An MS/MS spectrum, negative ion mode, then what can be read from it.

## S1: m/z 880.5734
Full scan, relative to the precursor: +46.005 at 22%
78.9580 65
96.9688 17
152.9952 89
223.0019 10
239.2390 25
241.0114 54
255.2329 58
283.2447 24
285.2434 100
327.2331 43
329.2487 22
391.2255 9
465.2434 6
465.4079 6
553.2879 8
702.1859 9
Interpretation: Ion formula probably C48H83NO11P-. This ion alone may not settle the call. Elutes at 535 s.

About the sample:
Species: Danio rerio
MS platform: Thermo Q Exactive HF-X Orbitrap
Genotype: wild type
Method: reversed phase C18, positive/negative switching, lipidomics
Time: 4 weeks
Material: muscle
This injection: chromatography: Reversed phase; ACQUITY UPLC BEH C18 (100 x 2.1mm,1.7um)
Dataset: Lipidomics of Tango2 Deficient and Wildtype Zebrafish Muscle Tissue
